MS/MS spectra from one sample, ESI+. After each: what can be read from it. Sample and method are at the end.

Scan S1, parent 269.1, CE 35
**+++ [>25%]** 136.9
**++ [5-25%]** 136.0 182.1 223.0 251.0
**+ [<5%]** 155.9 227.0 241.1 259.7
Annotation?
Tentative composition C10H13N4O5+. The call may need more than this one scan. tR 1540 s.

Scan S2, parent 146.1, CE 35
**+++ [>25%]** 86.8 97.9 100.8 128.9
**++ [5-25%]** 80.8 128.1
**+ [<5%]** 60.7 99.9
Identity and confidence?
Tentative composition C6H12NOS+. The call may need more than this one scan. tR 864 s.

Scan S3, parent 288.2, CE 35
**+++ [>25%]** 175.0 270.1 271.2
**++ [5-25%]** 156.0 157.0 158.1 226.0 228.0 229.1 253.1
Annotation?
Tentative composition C12H26N5O3+. The call may need more than this one scan. tR 891 s.

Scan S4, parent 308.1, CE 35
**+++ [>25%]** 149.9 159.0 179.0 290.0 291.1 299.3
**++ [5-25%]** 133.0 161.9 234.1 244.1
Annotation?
Tentative composition C15H18NO6+. The call may need more than this one scan. tR 1655 s.

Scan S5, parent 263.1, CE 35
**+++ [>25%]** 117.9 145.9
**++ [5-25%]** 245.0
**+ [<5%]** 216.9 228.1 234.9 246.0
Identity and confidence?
Tentative composition C11H23N2O3S+. The call may need more than this one scan. tR 880 s.

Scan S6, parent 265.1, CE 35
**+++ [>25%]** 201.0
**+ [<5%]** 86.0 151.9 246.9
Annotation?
Tentative composition C10H21N2O4S+. The call may need more than this one scan. tR 1374 s.

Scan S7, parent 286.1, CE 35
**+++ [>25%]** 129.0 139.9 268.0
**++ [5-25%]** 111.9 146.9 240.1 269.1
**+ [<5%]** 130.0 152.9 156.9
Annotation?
Tentative composition C12H20N3O5+. The call may need more than this one scan. tR 1637 s.

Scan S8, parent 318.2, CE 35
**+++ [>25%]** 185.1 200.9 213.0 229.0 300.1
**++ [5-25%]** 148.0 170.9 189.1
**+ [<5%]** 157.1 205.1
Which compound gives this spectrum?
Tentative composition C13H24N3O6+. The call may need more than this one scan. tR 1680 s.

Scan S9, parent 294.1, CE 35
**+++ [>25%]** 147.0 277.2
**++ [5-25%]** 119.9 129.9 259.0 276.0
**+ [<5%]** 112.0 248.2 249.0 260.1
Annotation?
Tentative composition C14H20N3O4+. The call may need more than this one scan. tR 1659 s.

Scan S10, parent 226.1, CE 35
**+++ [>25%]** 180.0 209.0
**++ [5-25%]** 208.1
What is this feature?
Tentative composition C10H12NO5+. The call may need more than this one scan. tR 1690 s.

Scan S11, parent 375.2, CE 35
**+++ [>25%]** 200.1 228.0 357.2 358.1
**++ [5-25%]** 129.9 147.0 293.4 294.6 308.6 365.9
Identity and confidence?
Tentative composition C15H27N4O7+. The call may need more than this one scan. tR 1638 s.

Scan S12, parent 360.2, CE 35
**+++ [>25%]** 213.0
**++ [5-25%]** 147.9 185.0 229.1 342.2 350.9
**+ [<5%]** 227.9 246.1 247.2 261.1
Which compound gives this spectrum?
Tentative composition C16H30N3O6+. The call may need more than this one scan. tR 1852 s.

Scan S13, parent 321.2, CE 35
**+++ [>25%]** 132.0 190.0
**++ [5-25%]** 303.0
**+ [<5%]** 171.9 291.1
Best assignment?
Tentative composition C13H25N2O7+. The call may need more than this one scan. tR 1433 s.

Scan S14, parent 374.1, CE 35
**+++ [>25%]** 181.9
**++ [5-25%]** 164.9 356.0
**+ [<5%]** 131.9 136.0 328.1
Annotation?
Tentative composition C15H20NO10+. The call may need more than this one scan. tR 1254 s.

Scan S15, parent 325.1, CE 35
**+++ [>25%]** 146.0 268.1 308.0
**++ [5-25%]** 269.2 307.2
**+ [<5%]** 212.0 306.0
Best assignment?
Tentative composition C15H21N2O6+. The call may need more than this one scan. tR 1576 s.

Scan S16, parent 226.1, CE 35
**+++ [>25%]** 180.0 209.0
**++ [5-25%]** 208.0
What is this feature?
Tentative composition C10H12NO5+. The call may need more than this one scan. tR 1717 s.

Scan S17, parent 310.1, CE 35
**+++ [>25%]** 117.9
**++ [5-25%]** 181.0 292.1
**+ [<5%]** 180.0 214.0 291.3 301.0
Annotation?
Tentative composition C11H20NO9+. The call may need more than this one scan. tR 904 s.

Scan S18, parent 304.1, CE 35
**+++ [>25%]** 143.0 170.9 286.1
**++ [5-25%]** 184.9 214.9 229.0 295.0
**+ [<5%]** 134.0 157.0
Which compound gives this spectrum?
Tentative composition C12H22N3O6+. The call may need more than this one scan. tR 1684 s.

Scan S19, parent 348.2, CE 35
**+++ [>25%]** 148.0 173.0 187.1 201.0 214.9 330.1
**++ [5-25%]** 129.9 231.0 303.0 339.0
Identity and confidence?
Tentative composition C14H26N3O7+. The call may need more than this one scan. tR 1672 s.

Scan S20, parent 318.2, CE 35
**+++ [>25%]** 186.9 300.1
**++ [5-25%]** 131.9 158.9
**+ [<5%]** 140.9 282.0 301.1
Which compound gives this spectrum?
Tentative composition C13H24N3O6+. The call may need more than this one scan. tR 1917 s.

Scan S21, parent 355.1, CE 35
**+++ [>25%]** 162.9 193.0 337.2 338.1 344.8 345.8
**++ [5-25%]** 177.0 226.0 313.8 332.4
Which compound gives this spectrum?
Tentative composition C16H23N2O7+. The call may need more than this one scan. tR 2073 s.

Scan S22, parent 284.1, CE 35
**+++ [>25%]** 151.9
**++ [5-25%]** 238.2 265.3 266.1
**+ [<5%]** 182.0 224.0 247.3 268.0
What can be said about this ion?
Tentative composition C10H14N5O5+. The call may need more than this one scan. tR 1128 s.

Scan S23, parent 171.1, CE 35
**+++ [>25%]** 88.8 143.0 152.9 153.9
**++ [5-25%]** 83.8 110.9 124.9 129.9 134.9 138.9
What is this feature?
Tentative composition C7H11N2O3+. The call may need more than this one scan. tR 1090 s.

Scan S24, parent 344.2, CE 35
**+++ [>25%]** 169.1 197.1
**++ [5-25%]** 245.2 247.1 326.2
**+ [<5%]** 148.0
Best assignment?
Tentative composition C15H26N3O6+. The call may need more than this one scan. tR 1552 s.

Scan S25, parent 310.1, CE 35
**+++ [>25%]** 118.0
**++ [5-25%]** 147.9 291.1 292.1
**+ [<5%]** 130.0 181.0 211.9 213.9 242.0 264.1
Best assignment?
Tentative composition C11H20NO9+. The call may need more than this one scan. tR 957 s.

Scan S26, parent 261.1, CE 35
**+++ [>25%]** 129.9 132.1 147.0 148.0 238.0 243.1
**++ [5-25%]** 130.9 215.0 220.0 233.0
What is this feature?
Tentative composition C11H21N2O5+. The call may need more than this one scan. tR 1306 s.

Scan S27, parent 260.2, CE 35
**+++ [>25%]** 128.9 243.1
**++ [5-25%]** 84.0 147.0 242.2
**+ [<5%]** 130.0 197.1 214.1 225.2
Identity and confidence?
Tentative composition C12H26N3O3+. The call may need more than this one scan. tR 1369 s.

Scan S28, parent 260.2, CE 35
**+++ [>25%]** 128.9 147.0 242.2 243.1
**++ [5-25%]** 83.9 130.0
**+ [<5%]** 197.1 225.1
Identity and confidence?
Tentative composition C12H26N3O3+. The call may need more than this one scan. tR 884 s.

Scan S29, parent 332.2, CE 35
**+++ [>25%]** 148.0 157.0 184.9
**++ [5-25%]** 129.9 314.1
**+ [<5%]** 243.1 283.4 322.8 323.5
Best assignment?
Tentative composition C14H26N3O6+. The call may need more than this one scan. tR 1685 s.

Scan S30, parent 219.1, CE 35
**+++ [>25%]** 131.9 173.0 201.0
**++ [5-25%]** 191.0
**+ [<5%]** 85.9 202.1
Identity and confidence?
Tentative composition C9H19N2O4+. The call may need more than this one scan. tR 1795 s.

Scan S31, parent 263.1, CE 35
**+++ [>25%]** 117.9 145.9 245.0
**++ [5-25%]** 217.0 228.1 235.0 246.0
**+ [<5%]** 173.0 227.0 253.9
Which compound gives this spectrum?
Tentative composition C11H23N2O3S+. The call may need more than this one scan. tR 976 s.

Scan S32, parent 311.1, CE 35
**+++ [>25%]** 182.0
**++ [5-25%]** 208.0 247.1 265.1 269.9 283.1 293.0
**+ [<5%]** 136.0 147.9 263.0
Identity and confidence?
Tentative composition C14H19N2O6+. The call may need more than this one scan. tR 1134 s.

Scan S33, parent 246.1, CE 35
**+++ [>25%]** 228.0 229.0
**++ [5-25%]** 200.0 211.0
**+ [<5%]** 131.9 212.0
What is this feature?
Tentative composition C10H20N3O4+. The call may need more than this one scan. tR 1804 s.

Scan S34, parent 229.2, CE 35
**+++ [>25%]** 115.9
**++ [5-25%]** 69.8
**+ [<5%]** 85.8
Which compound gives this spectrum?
Tentative composition C11H21N2O3+. The call may need more than this one scan. tR 1943 s.

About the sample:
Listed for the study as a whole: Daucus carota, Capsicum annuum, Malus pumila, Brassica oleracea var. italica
Instrument: LTQ-FT (Thermo Fisher Scientific)
Sample metadata: isolate: KDRI2022_SE62_KP002; tissue: stalk and floret; organism: Brassica oleracea var. italica
Title: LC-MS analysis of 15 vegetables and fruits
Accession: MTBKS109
